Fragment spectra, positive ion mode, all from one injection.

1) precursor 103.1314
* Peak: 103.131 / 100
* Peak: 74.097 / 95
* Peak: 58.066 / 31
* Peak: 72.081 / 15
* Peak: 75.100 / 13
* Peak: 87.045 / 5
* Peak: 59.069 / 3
Tentatively Triethylamine, CCN(CC)CC (C6H15N, [M+H]+). Class: Organonitrogen compounds. What was isolated is the M+1 isotope of that ion. Retention 0.6 min. Energy setting: 35.

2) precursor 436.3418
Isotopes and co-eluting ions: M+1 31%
* Peak: 149.023 / 100 "C8H5O3+"
* Peak: 167.034 / 13 "C8H7O4+"
* Peak: 128.954 / 10
* Peak: 71.086 / 9 "C5H11+"
* Peak: 50.052 / 7
* Peak: 273.967 / 7
* Peak: 395.272 / 7
* Peak: 148.166 / 7
* Peak: 57.022 / 6
* Peak: 52.981 / 6
* Peak: 184.908 / 6
* Peak: 55.972 / 6
Composition C26H46NO4+; not identified further. A better scan would help confirm this. Retention 0.7 min. Energy setting: 35.
Chance of each structure for C26H42O4 [M+NH4]+: Dinonyl phthalate, CCCCCCCCCOC(=O)c1ccccc1C(=O)OCCCCCCCCC (0.13); Octyl decyl phthalate, CCCCCCCCCCOC(=O)c1ccccc1C(=O)OCCCCCCCC (0.05); 2-octadecoxycarbonylbenzoic acid, CCCCCCCCCCCCCCCCCCOC(=O)c1ccccc1C(=O)O (0.05); none of these (0.77)

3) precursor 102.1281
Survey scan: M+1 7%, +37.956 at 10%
* Peak: 102.128 / 100 "C6H16N+ (precursor)"
* Peak: 74.097 / 15 "C4H12N+ (C2H4 lost)"
* Peak: 58.066 / 5 "C3H8N+ (C3H8 lost)"
* Peak: 72.081 / 3 "C4H10N+ (C2H6 lost)"
* Peak: 60.045 / 1
* Peak: 59.061 / 1
* Peak: 56.050 / 1
* Peak: 74.061 / 1
* Peak: 59.033 / 1
* Peak: 86.097 / 1 "C5H12N+ (CH4 lost)"
* Peak: 58.029 / 1
* Peak: 70.037 / 1
Tentatively Triethylamine, CCN(CC)CC (C6H15N, [M+H]+). Class: Organonitrogen compounds. Retention 0.6 min. Energy setting: 35.
Chance of each structure for C6H15N [M+H]+: Triethylamine, CCN(CC)CC (0.54); none of these (0.46)

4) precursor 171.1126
* Peak: 171.113 / 100 "C8H15N2O2+ (precursor)"
* Peak: 125.108 / 52 "C7H13N2+ (CH2O2 lost)"
* Peak: 111.092 / 37 "C6H11N2+ (C2H4O2 lost)"
* Peak: 89.071 / 31 "C3H9N2O+ (C5H6O lost)"
* Peak: 72.045 / 29 "C3H6NO+ (C5H9NO lost)"
* Peak: 83.086 / 9 "C6H11+ (C2H4N2O2 lost)"
* Peak: 100.112 / 6 "C6H14N+ (C2HNO2 lost)"
* Peak: 153.102 / 6 "C8H13N2O+ (H2O lost)"
* Peak: 114.092 / 6 "C6H12NO+ (C2H3NO lost)"
* Peak: 128.082 / 4
* Peak: 111.056 / 4 "C5H7N2O+ (C3H8O lost)"
* Peak: 126.092 / 4 "C7H12NO+ (CH3NO lost)"
* Peak: 58.066 / 3 "C3H8N+"
* Peak: 154.086 / 3 "C8H12NO2+ (NH3 lost)"
* Peak: 129.103 / 3 "C6H13N2O+ (C2H2O lost)"
* Peak: 85.076 / 3 "C4H9N2+ (C4H6O2 lost)"
* Peak: 87.092 / 3 "C4H11N2+ (C4H4O2 lost)"
* Peak: 70.066 / 3 "C4H8N+"
Likely formula C8H14N2O2 ([M+H]+, ion C8H15N2O2+). The spectrum may be mixed. Retention 0.6 min. Energy setting: 35.

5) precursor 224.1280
* Peak: 224.128 / 100 "C12H18NO3+ (precursor)"
* Peak: 165.054 / 39 "C9H9O3+ (C3H9N lost)"
* Peak: 93.070 / 35 "C7H9+"
* Peak: 121.065 / 17 "C8H9O+"
* Peak: 203.050 / 16
* Peak: 79.055 / 11 "C6H7+"
* Peak: 184.889 / 9
* Peak: 58.066 / 8 "C3H8N+"
* Peak: 139.086 / 7
* Peak: 180.113 / 6
* Peak: 152.118 / 5
* Peak: 179.129 / 5
* Peak: 164.082 / 5
* Peak: 150.102 / 5
* Peak: 125.071 / 4
* Peak: 138.102 / 4
* Peak: 95.060 / 4
* Peak: 167.994 / 4
Tentative composition C12H18NO3+. The spectrum may be mixed. Retention 0.6 min. Energy setting: 35.

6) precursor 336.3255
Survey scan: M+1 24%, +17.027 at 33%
* Peak: 97.102 / 100 "C7H13+"
* Peak: 95.086 / 97 "C7H11+"
* Peak: 81.070 / 94 "C6H9+"
* Peak: 319.299 / 86
* Peak: 109.101 / 83 "C8H13+"
* Peak: 83.086 / 68 "C6H11+"
* Peak: 67.055 / 63 "C5H7+"
* Peak: 69.071 / 62 "C5H9+"
* Peak: 301.289 / 49 "C22H37+ (H2O + NH3 lost)"
* Peak: 121.101 / 43 "C9H13+"
* Peak: 135.117 / 40 "C10H15+"
* Peak: 336.325 / 32 "C22H42NO+ (precursor)"
* Peak: 55.055 / 32 "C4H7+"
* Peak: 107.086 / 31 "C8H11+"
* Peak: 147.117 / 29 "C11H15+"
* Peak: 123.117 / 26 "C9H15+"
* Peak: 111.117 / 25 "C8H15+"
* Peak: 111.081 / 25 "C7H11O+"
Likely formula C22H41NO ([M+H]+, ion C22H42NO+). Retention 0.7 min. Energy setting: 35.

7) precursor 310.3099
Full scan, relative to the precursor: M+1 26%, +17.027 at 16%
* Peak: 83.086 / 100 "C6H11+"
* Peak: 310.311 / 88 "C20H40NO+ (precursor)"
* Peak: 304.866 / 62
* Peak: 97.102 / 59 "C7H13+"
* Peak: 69.071 / 53 "C5H9+"
* Peak: 275.274 / 44 "C20H35+ (H2O + NH3 lost)"
* Peak: 149.133 / 39 "C11H17+"
* Peak: 95.086 / 37 "C7H11+"
* Peak: 57.071 / 34 "C4H9+"
* Peak: 111.117 / 33 "C8H15+"
* Peak: 121.101 / 31 "C9H13+"
* Peak: 114.092 / 30 "C6H12NO+"
* Peak: 135.117 / 30 "C10H15+"
* Peak: 81.070 / 28 "C6H9+"
* Peak: 97.065 / 27 "C6H9O+"
* Peak: 107.086 / 27 "C8H11+"
* Peak: 163.148 / 26 "C12H19+"
* Peak: 293.285 / 26 "C20H37O+ (NH3 lost)"
Likely formula C20H39NO ([M+H]+, ion C20H40NO+). Retention 0.7 min. Energy setting: 35.

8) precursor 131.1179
* Peak: 88.113 / 100 "C5H14N+ (HNCO lost)"
* Peak: 88.076 / 23 "C4H10NO+ (C2H5N lost)"
* Peak: 87.092 / 14 "C4H11N2+ (C2H4O lost)"
* Peak: 70.066 / 11 "C4H8N+ (C2H7NO lost)"
* Peak: 60.045 / 10 "C2H6NO+ (C4H9N lost)"
* Peak: 74.097 / 9 "C4H12N+ (C2H3NO lost)"
* Peak: 89.116 / 9
* Peak: 89.071 / 7 "C3H9N2O+ (C3H6 lost)"
* Peak: 57.071 / 7 "C4H9+ (C2H6N2O lost)"
* Peak: 86.097 / 6 "C5H12N+ (CH3NO lost)"
* Peak: 56.050 / 5 "C3H6N+ (C3H9NO lost)"
* Peak: 113.071 / 5
* Peak: 84.045 / 4
* Peak: 58.007 / 3
* Peak: 72.081 / 3
* Peak: 111.015 / 3
Likely formula C6H14N2O ([M+H]+, ion C6H15N2O+). The spectrum may be mixed. Retention 0.7 min. Energy setting: 35.

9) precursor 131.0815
* Peak: 88.113 / 100
* Peak: 88.076 / 98 "C4H10NO+ (HNCO lost)"
* Peak: 131.082 / 96 "C5H11N2O2+ (precursor)"
* Peak: 87.092 / 72 "C4H11N2+ (CO2 lost)"
* Peak: 70.066 / 45 "C4H8N+ (CH3NO2 lost)"
* Peak: 89.071 / 18 "C3H9N2O+ (C2H2O lost)"
* Peak: 60.045 / 13 "C2H6NO+ (C3H5NO lost)"
* Peak: 113.071 / 13 "C5H9N2O+ (H2O lost)"
* Peak: 89.116 / 12
* Peak: 114.092 / 11
* Peak: 74.097 / 10
* Peak: 86.097 / 10
* Peak: 72.081 / 9 "C4H10N+ (CHNO2 lost)"
* Peak: 84.045 / 9 "C4H6NO+ (CH5NO lost)"
* Peak: 57.071 / 8 "C4H9+ (CH2N2O2 lost)"
* Peak: 86.061 / 8 "C4H8NO+ (CH3NO lost)"
* Peak: 56.050 / 8 "C3H6N+ (C2H5NO2 lost)"
* Peak: 64.928 / 5
Likely formula C5H10N2O2 ([M+H]+, ion C5H11N2O2+). The spectrum may be mixed. Retention 0.6 min. Energy setting: 35.
Chance of each structure for C5H10N2O2 [M+H]+: 4-(hydroxymethyl)-5-methylimidazolidin-2-one, CC1NC(=O)NC1CO (0.16); 4-hydroxy-1-methyl-1,3-diazinan-2-one, CN1CCC(O)NC1=O (0.11); none of these (0.73)

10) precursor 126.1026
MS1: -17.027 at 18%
* Peak: 126.103 / 100 "C6H12N3+ (precursor)"
* Peak: 109.076 / 18 "C6H9N2+ (NH3 lost)"
* Peak: 85.077 / 16 "C4H9N2+ (C2H3N lost)"
* Peak: 83.061 / 10 "C4H7N2+ (C2H5N lost)"
* Peak: 109.040 / 9
* Peak: 56.050 / 9 "C3H6N+ (C3H6N2 lost)"
* Peak: 68.050 / 7 "C4H6N+ (C2H6N2 lost)"
* Peak: 84.081 / 6 "C5H10N+ (CH2N2 lost)"
* Peak: 55.911 / 5
* Peak: 65.022 / 5
* Peak: 81.045 / 4 "C4H5N2+ (C2H7N lost)"
Composition C6H12N3+; not identified further. A better scan would help confirm this. Retention 0.7 min. Energy setting: 35.

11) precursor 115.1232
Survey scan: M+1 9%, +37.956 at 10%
* Peak: 72.081 / 100 "C4H10N+ (C2H5N lost)"
* Peak: 70.066 / 24 "C4H8N+ (C2H7N lost)"
* Peak: 55.055 / 16 "C4H7+ (C2H8N2 lost)"
* Peak: 98.097 / 14 "C6H12N+ (NH3 lost)"
* Peak: 115.123 / 11 "C6H15N2+ (precursor)"
* Peak: 73.077 / 6 "C3H9N2+ (C3H6 lost)"
* Peak: 97.076 / 6
* Peak: 96.081 / 6
* Peak: 56.050 / 6 "C3H6N+ (C3H9N lost)"
* Peak: 97.085 / 5
* Peak: 79.055 / 5
* Peak: 69.071 / 4
* Peak: 65.047 / 4
* Peak: 68.050 / 3
* Peak: 98.060 / 3
* Peak: 59.061 / 3
* Peak: 79.888 / 3
* Peak: 77.008 / 3
Likely formula C6H14N2 ([M+H]+, ion C6H15N2+). Retention 0.7 min. Energy setting: 35.

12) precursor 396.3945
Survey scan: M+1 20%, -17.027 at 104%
* Peak: 59.061 / 100 "C2H7N2+"
* Peak: 128.954 / 19
* Peak: 385.403 / 7
* Peak: 112.038 / 7
* Peak: 101.929 / 6
Tentative composition C24H50N3O+. Another ion of the same compound would help confirm this. Retention 0.7 min. Energy setting: 35.

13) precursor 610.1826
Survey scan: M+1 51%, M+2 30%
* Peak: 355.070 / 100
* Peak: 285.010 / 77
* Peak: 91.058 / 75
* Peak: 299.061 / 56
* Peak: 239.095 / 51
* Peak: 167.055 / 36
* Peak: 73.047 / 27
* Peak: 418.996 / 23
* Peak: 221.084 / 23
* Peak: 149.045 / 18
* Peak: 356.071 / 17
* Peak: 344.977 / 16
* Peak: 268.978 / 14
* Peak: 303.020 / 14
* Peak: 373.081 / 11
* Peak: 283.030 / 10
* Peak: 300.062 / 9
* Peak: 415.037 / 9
Reads as siloxane background ion. Retention 0.8 min. Energy setting: 35.

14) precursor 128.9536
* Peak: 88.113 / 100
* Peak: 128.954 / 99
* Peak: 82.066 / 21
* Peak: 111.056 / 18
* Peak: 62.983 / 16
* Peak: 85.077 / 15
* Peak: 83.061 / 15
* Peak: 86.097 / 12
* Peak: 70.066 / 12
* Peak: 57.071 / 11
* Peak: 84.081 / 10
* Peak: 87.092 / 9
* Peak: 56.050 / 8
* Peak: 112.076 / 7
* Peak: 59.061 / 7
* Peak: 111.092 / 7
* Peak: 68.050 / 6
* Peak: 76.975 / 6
No annotation. Retention 0.8 min. Energy setting: 35.

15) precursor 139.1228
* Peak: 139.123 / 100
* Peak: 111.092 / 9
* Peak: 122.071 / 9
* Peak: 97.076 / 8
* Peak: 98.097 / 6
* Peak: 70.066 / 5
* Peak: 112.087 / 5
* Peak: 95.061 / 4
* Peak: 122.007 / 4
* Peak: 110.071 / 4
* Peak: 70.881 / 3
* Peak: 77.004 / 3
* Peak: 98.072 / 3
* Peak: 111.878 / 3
Composition C8H15N2+; not identified further. The spectrum may be mixed. Retention 0.8 min. Energy setting: 35.

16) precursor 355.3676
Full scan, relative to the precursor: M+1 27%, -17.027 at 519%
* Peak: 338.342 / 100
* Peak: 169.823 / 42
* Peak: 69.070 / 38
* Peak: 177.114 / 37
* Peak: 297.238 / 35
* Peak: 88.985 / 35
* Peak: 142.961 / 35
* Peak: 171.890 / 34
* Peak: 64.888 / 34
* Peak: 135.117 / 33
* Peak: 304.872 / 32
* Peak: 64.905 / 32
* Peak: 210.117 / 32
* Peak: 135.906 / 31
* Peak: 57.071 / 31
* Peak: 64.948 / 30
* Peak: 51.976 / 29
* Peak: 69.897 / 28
Composition C22H47N2O+; not identified further. A better scan would help confirm this. Much of the strong signal is not assigned to this ion. Retention 0.6 min. Energy setting: 35.

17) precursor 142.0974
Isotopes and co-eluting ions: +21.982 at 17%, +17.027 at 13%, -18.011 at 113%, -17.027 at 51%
* Peak: 142.097 / 100 "C6H12N3O+ (precursor)"
* Peak: 125.071 / 50 "C6H9N2O+ (NH3 lost)"
* Peak: 56.050 / 30 "C3H6N+ (C3H6N2O lost)"
* Peak: 124.087 / 27 "C6H10N3+ (H2O lost)"
* Peak: 96.081 / 26
* Peak: 70.066 / 25 "C4H8N+ (C2H4N2O lost)"
* Peak: 95.061 / 25 "C5H7N2+ (CH5NO lost)"
* Peak: 113.108 / 23
* Peak: 61.997 / 20
* Peak: 65.056 / 18
[M+H]+ of C6H11N3O, probably Histidinol, NC(CO)Cc1c[nH]cn1. Retention 0.8 min. Energy setting: 35.
Chance of each structure for C6H11N3O [M+H]+: Histidinol, NC(CO)Cc1c[nH]cn1 (0.79); none of these (0.21)

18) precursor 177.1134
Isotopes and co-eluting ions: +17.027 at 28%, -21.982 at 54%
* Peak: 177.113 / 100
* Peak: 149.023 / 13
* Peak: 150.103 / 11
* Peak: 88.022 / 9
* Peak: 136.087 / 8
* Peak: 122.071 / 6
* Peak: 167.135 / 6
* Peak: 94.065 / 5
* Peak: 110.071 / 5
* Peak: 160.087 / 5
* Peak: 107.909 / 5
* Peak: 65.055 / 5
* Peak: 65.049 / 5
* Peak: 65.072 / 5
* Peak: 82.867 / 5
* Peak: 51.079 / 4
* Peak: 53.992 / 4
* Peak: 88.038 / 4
Composition C9H13N4+; not identified further. A better scan would help confirm this. Retention 0.7 min. Energy setting: 35.

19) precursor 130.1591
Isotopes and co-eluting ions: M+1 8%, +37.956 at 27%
* Peak: 130.159 / 100 "C8H20N+ (precursor)"
* Peak: 88.113 / 55 "C5H14N+ (C3H6 lost)"
* Peak: 87.092 / 17
* Peak: 70.066 / 11
* Peak: 88.076 / 11
* Peak: 84.045 / 8
* Peak: 84.081 / 6
* Peak: 74.097 / 4 "C4H12N+ (C4H8 lost)"
* Peak: 60.045 / 3
* Peak: 113.071 / 3
* Peak: 89.071 / 3
* Peak: 86.097 / 3 "C5H12N+ (C3H8 lost)"
* Peak: 57.071 / 3 "C4H9+ (C4H11N lost)"
* Peak: 71.061 / 2
* Peak: 56.050 / 2
* Peak: 58.027 / 2
* Peak: 117.123 / 2
* Peak: 125.922 / 2
Composition C8H20N+; not identified further. A better scan would help confirm this. Retention 0.6 min. Energy setting: 35.

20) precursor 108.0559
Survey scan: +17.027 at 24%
* Peak: 108.056 / 100 "C5H6N3+ (precursor)"
* Peak: 81.045 / 5 "C4H5N2+ (HCN lost)"
* Peak: 67.030 / 2 "C3H3N2+ (C2H3N lost)"
* Peak: 75.088 / 2
* Peak: 75.090 / 2
Tentative composition C5H6N3+. Another ion of the same compound would help confirm this. Retention 0.8 min. Energy setting: 35.

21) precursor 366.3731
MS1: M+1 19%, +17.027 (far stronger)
* Peak: 304.876 / 100
* Peak: 83.086 / 86 "C6H11+"
* Peak: 97.102 / 84 "C7H13+"
* Peak: 57.071 / 80 "C4H9+"
* Peak: 366.374 / 65 "C24H48NO+ (precursor)"
* Peak: 69.071 / 62 "C5H9+"
* Peak: 81.071 / 47 "C6H9+"
* Peak: 149.133 / 47 "C11H17+"
* Peak: 111.117 / 41 "C8H15+"
* Peak: 71.086 / 37 "C5H11+"
* Peak: 135.117 / 36 "C10H15+"
* Peak: 331.336 / 32 "C24H43+ (H2O + NH3 lost)"
* Peak: 109.102 / 31 "C8H13+"
* Peak: 344.790 / 31
* Peak: 228.068 / 30
* Peak: 55.055 / 29 "C4H7+"
* Peak: 104.988 / 28
* Peak: 64.968 / 27
Composition C24H48NO+; not identified further. A better scan would help confirm this. Retention 0.7 min. Energy setting: 35.

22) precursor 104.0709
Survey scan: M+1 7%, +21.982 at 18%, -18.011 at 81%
* Peak: 87.045 / 100 "C4H7O2+ (NH3 lost)"
* Peak: 86.061 / 60 "C4H8NO+ (H2O lost)"
* Peak: 58.066 / 56 "C3H8N+ (CH2O2 lost)"
* Peak: 69.034 / 37 "C4H5O+ (H2O + NH3 lost)"
* Peak: 104.071 / 37 "C4H10NO2+ (precursor)"
* Peak: 60.082 / 36 "C3H10N+ (CO2 lost)"
* Peak: 75.100 / 34
* Peak: 86.097 / 31
* Peak: 90.913 / 22
* Peak: 86.069 / 17
Likely formula C4H9NO2 ([M+H]+, ion C4H10NO2+). Retention 0.6 min. Energy setting: 35.
Chance of each structure for C4H9NO2 [M+H]+: gamma-Aminobutyric acid, NCCCC(=O)O (0.35); none of these (0.65)

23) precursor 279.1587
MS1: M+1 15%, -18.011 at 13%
* Peak: 149.023 / 100 "C8H5O3+"
* Peak: 57.071 / 8 "C4H9+"
* Peak: 150.027 / 6
* Peak: 67.892 / 2
Likely formula C16H22O4 ([M+H]+, ion C16H23O4+). Class: Benzene and substituted derivatives. Retention 0.7 min. Energy setting: 35.
Chance of each structure for C16H22O4 [M+H]+: Dibutyl phthalate, CCCCOC(=O)c1ccccc1C(=O)OCCCC (0.30); Diisobutyl phthalate, CC(C)COC(=O)c1ccccc1C(=O)OCC(C)C (0.11); none of these (0.59)

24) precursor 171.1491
* Peak: 125.107 / 100 "C7H13N2+ (C2H6O lost)"
* Peak: 171.149 / 65 "C9H19N2O+ (precursor)"
* Peak: 89.071 / 35 "C3H9N2O+ (C6H10 lost)"
* Peak: 72.045 / 24 "C3H6NO+ (C6H13N lost)"
* Peak: 111.092 / 11 "C6H11N2+ (C3H8O lost)"
* Peak: 154.086 / 6
* Peak: 126.111 / 6
* Peak: 126.091 / 5 "C7H12NO+ (C2H7N lost)"
* Peak: 83.086 / 5 "C6H11+ (C3H8N2O lost)"
* Peak: 142.086 / 3
* Peak: 56.050 / 3
* Peak: 127.087 / 3
* Peak: 153.102 / 3
* Peak: 114.091 / 3
* Peak: 112.087 / 3
* Peak: 58.066 / 3
* Peak: 125.071 / 3
* Peak: 111.056 / 3
Likely formula C9H18N2O ([M+H]+, ion C9H19N2O+). The spectrum may be mixed. Retention 0.8 min. Energy setting: 35.

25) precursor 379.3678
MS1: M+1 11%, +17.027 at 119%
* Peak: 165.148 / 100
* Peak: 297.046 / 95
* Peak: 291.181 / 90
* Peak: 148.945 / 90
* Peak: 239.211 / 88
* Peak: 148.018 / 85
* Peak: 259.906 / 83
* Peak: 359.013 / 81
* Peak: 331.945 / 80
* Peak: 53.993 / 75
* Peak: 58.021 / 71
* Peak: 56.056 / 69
Tentative composition C24H47N2O+. Another ion of the same compound would help confirm this. Much of the strong signal is not assigned to this ion. Retention 0.7 min. Energy setting: 35.

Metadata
Sample origin: Bacteroides fragilis
MS platform: Thermo Q-Exactive HF
Method: HILIC-HRMS
Time: 24 h
Treatment: 13C-labelled inulin tracer
Strain: ATCC 25285
Material: microbial cells
Sample: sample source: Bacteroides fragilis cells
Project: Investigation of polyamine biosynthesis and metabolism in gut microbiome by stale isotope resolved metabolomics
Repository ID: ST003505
